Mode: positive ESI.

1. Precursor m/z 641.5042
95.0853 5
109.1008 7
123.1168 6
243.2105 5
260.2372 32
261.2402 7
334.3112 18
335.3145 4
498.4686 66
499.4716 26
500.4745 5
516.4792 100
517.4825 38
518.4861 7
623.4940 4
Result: By mass alone: 123.1168 C9H15+, 109.1008 C8H13+. No formula scored well. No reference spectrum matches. Elutes at 573 s.

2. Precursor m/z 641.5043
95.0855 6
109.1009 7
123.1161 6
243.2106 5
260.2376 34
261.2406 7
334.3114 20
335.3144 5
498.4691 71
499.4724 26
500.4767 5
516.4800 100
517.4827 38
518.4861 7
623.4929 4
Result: By mass alone: 123.1161 C9H15+, 109.1009 C8H13+, 95.0855 C7H11+. No formula scored well. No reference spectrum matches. Elutes at 574 s.

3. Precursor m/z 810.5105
184.0730 100 C5H15NO4P+
185.0761 7
385.2760 7
669.4910 31
670.4952 16 C41H69NO4P+
671.4960 4
Result: Best ion formula, uncertain: C47H73NO8P+. Likely class: Glycerophospholipids. Confidence 0.79. Elutes at 588 s.

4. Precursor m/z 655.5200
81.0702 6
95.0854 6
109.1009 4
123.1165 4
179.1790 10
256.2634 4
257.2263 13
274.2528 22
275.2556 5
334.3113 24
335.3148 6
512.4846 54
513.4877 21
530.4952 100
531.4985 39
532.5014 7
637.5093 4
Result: By mass alone: 95.0854 C7H11+, 81.0702 C6H9+. No formula scored well. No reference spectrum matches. Elutes at 589 s.

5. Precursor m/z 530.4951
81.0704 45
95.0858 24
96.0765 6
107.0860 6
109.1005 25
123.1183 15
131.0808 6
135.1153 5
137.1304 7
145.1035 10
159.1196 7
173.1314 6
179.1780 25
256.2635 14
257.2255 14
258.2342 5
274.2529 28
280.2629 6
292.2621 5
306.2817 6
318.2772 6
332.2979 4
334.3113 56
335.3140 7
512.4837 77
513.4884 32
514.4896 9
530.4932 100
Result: By mass alone: 173.1314 C13H17+, 131.0808 C5H11N2O2+, 109.1005 C8H13+, 95.0858 C7H11+, 81.0704 C6H9+. No formula scored well. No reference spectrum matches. Elutes at 590 s.

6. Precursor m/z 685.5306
95.0856 7 C7H11+
109.1009 4 C8H13+
179.1791 7 C13H23+
193.1946 4 C14H25+
257.2263 15 C19H29+
271.2417 6 C20H31+
274.2530 11 C19H32N+
288.2693 5
350.3063 5
364.3222 14
365.3284 4
542.4947 39
543.4991 17
560.5053 100
561.5089 40
562.5112 8
Result: Best ion formula, uncertain: C38H74N2O6P+. A better scan would help confirm this. Confidence 0.54. Elutes at 594 s.

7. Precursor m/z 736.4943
184.0733 100 C5H15NO4P+
185.0769 6
201.1674 4
311.2586 22 C22H33N+•
595.4751 74
596.4762 26
597.4780 5
719.4233 4
734.5754 8
736.5009 5
Result: The ion is C41H71NO8P+. Likely class: Glycerophospholipids. A better scan would help confirm this. Confidence 0.94. Elutes at 596 s.

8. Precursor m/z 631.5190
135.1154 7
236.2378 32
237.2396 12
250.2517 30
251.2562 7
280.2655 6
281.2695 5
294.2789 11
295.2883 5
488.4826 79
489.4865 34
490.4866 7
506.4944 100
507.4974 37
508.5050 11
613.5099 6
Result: Candidate ion formulas, none certain: C35H72N2O5P+ 0.19. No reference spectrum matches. Elutes at 597 s.

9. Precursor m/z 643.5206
109.0999 7 C8H13+
126.0318 4 C2H9NO3P+
256.2607 5
260.2389 24
261.2393 5
262.2528 62 C18H32N+
263.2565 11
280.2645 15
281.2684 5
334.3101 19 C22H40NO+
335.3160 5
498.4708 42
499.4706 14
500.4845 94
501.4867 27
502.4961 7 C34H64NO+
516.4105 4
516.4796 68
517.4824 22
518.4967 100
519.4981 49
520.5034 7
623.4984 5
625.5092 6
Result: [M+H]+ of C36H71N2O5P; a weak lead is CCCCCCCCCC=CCCC=CC(O)C(COP(=O)(O)CCN)NC(=O)CCCCCCCCCCCCCCC or something close to it. Likely class: Sphingolipids. Confidence 0.51. Elutes at 599 s.
Possible structures for C36H71N2O5P [M+H]+ (probability): CCCCCCCCCC=CCCC=CC(O)C(COP(=O)(O)CCN)NC(=O)CCCCCCCCCCCCCCC, p=0.44 | none of these, p=0.56

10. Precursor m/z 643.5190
262.2526 62 C18H32N+
263.2563 13
280.2635 19 C18H34NO+
334.3110 5
498.4693 6
500.4839 87
501.4871 32
502.4886 6
516.4785 8
518.4943 100
519.4974 38
520.5005 8
625.5084 5
Result: [M+H]+ of C36H71N2O5P; a weak lead is CCCCCCCCCC=CCCC=CC(O)C(COP(=O)(O)CCN)NC(=O)CCCCCCCCCCCCCCC or something close to it. Confidence 0.51. Elutes at 602 s.
Possible structures for C36H71N2O5P [M+H]+ (probability): CCCCCCCCCC=CCCC=CC(O)C(COP(=O)(O)CCN)NC(=O)CCCCCCCCCCCCCCC, p=0.44 | none of these, p=0.56

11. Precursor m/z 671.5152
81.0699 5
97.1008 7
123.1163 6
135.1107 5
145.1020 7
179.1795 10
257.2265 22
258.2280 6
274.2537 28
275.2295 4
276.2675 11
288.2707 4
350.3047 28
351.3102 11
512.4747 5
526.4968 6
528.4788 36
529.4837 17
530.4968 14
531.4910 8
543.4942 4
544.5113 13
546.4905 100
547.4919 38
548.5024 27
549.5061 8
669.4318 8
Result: By mass alone: 123.1163 C9H15+, 97.1008 C7H13+. No formula scored well. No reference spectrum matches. Elutes at 606 s.

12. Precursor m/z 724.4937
95.0854 6 C7H11+
184.0729 19 C5H15NO4P+
201.1645 5
225.2210 7 C15H29O+
299.2573 32 C18H35O3+
300.2609 6
328.2623 6 C22H34NO+
359.2568 4 C23H35O3+
583.4738 100
584.4776 48
585.4797 7
596.4778 15 C35H67NO4P+
597.4795 6
Result: The ion is C40H71NO8P+. Confidence 0.99. Elutes at 607 s.

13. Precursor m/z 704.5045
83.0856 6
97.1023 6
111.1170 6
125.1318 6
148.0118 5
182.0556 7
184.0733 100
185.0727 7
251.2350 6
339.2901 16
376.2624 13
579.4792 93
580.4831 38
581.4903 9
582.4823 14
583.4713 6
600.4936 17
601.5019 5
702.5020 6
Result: By mass alone: 125.1318 C9H17+, 111.1170 C8H15+, 83.0856 C6H11+. No formula scored well. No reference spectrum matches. Elutes at 607 s.

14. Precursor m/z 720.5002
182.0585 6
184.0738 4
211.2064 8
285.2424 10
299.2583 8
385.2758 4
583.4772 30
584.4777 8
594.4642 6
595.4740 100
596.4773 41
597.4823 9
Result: Best ion formula, uncertain: C41H71NO7P+. Elutes at 609 s.

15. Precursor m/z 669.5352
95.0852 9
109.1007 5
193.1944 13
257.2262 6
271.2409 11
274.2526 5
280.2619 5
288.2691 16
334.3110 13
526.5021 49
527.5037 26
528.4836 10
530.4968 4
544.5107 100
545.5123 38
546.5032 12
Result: By mass alone: 109.1007 C8H13+, 95.0852 C7H11+. No formula scored well. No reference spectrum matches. Elutes at 616 s.

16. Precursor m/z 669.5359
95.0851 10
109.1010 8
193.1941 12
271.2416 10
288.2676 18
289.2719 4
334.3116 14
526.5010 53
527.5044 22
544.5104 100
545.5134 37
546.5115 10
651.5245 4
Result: By mass alone: 109.1010 C8H13+, 95.0851 C7H11+. No formula scored well. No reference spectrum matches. Elutes at 617 s.

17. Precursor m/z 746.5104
95.0856 4 C7H11+
184.0732 100 C5H15NO4P+
185.0768 6
311.2564 7 C19H35O3+
325.2762 5
385.2687 7 C18H42O6P+
604.5439 4 C42H70NO+
605.5549 37
606.5578 17
609.4893 19
610.4937 4
621.4890 49
622.4940 27 C37H69NO4P+
623.4998 6
Result: Best ion formula, uncertain: C43H73NO7P+. Likely class: Glycerophospholipids. A better scan would help confirm this. Confidence 0.87. Elutes at 619 s.

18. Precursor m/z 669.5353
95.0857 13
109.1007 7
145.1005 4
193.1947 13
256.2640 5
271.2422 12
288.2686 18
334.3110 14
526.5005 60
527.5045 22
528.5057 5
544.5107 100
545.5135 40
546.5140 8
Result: By mass alone: 109.1007 C8H13+, 95.0857 C7H11+. No formula scored well. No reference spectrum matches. Elutes at 620 s.

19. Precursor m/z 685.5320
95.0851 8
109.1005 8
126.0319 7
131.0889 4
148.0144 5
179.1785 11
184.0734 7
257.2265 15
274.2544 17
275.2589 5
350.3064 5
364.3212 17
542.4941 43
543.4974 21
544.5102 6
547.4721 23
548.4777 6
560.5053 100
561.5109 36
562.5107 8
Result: By mass alone: 109.1005 C8H13+, 95.0851 C7H11+. No formula scored well. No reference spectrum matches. Elutes at 625 s.

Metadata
Source given for the study: food metagenome
Acquired on: maXis
This injection: method: C18 reverse phase UHPLC, ESI positive, Bruker maXis impact HD; setting: solid material, frozen; extract: ethanol-water (19:1); material: Scallops_cooked_NS_as_to_cooking_method
Dataset: GFOP - Food - Beverage - Data set 1
MassIVE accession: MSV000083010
